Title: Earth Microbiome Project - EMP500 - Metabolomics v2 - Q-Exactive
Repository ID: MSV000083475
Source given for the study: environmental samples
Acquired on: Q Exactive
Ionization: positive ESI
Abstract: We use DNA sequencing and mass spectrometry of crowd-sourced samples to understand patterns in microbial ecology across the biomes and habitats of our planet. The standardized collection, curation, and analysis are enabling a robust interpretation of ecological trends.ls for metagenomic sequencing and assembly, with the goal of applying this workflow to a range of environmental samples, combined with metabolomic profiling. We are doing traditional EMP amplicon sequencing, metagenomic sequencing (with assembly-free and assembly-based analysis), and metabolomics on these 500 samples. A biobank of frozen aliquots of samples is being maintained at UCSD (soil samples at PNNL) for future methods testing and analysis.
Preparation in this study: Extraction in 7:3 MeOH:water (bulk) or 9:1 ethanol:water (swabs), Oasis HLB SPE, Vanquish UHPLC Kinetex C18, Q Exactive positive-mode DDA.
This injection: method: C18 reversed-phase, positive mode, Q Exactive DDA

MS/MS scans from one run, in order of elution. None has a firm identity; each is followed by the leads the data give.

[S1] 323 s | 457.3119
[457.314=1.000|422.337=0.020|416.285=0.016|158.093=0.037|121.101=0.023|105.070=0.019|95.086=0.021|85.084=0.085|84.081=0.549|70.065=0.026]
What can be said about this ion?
By mass alone: 158.093 C6H12N3O2+, 84.081 C5H10N+.

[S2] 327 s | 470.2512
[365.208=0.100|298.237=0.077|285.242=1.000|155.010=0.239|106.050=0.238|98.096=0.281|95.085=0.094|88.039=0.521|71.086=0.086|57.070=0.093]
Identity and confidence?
Tentatively the lipid LPS 14:0 (C20H40NO9P, [M+H]+).
Annotated peaks: m/z 57.070 C4H9+ | m/z 71.086 C5H11+ | m/z 88.039 C3H6NO2+ | m/z 95.085 C7H11+ | m/z 98.096 C6H12N+ | m/z 106.050 C3H8NO3+ | m/z 155.010 C3H8O5P+ | m/z 285.242 C17H33O3+ | m/z 298.237 C17H32NO3+ | m/z 365.208 C17H34O6P+

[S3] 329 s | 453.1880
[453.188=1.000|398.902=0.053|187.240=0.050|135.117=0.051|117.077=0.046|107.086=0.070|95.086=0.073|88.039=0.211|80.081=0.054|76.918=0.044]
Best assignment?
By mass alone: 107.086 C8H11+, 95.086 C7H11+, 88.039 C3H6NO2+.

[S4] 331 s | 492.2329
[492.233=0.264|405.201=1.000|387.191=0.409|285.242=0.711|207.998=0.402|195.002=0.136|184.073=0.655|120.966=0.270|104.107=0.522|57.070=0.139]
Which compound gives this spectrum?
Tentatively the lipid LPS 14:0 (C20H40NO9P, [M+Na]+).
Annotated peaks: m/z 57.070 C4H9+ | m/z 104.107 C5H14NO+ | m/z 195.002 C3H9NaO6P+ | m/z 207.998 C3H8NNaO6P+ | m/z 285.242 C17H33O3+ | m/z 387.191 C17H33NaO6P+ | m/z 405.201 C17H35NaO7P+ (C3H5NO2 lost) | m/z 492.233 precursor

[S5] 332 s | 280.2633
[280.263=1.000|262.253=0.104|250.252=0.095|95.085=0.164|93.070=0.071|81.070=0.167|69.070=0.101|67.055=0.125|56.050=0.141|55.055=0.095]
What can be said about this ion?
Tentatively the lipid SPB 18:2;O2 (C18H35NO2, [M+H-H2O]+).
Annotated peaks: m/z 55.055 C4H7+ | m/z 56.050 C3H6N+ | m/z 67.055 C5H7+ | m/z 69.070 C5H9+ | m/z 81.070 C6H9+ | m/z 93.070 C7H9+ | m/z 95.085 C7H11+ | m/z 250.252 C17H32N+ (CH2O lost) | m/z 262.253 C18H32N+ (H2O lost) | m/z 280.263 precursor

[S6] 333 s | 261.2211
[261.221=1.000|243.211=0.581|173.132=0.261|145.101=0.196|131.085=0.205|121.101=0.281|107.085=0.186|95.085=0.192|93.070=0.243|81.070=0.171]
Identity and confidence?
Tentatively the lipid FA 18:3 (C18H30O2, [M+H-H2O]+).
Annotated peaks: m/z 81.070 C6H9+ | m/z 93.070 C7H9+ | m/z 95.085 C7H11+ | m/z 107.085 C8H11+ | m/z 121.101 C9H13+ | m/z 131.085 C10H11+ | m/z 145.101 C11H13+ | m/z 173.132 C13H17+ (C5H12O lost) | m/z 243.211 C18H27+ (H2O lost) | m/z 261.221 precursor

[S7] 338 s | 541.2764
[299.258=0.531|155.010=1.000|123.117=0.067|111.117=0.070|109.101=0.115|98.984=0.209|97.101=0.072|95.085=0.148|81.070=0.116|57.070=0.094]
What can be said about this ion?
Tentatively the lipid LPI 15:0 (C24H47O12P, [M+H-H2O]+).
Annotated peaks: m/z 57.070 C4H9+ | m/z 81.070 C6H9+ | m/z 95.085 C7H11+ | m/z 97.101 C7H13+ | m/z 98.984 H4O4P+ | m/z 109.101 C8H13+ | m/z 111.117 C8H15+ | m/z 123.117 C9H15+ | m/z 155.010 C3H8O5P+ | m/z 299.258 C18H35O3+

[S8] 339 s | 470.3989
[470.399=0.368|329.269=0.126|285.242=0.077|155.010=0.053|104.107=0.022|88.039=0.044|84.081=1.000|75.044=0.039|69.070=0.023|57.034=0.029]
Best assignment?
Tentative formulas, best first: C31H52NO2+, score 0.77. The first would be C31H51NO2 as [M+H]+. If C31H52NO2+: peaks explained: 88.039 C3H6NO2+, 84.081 C5H10N+.
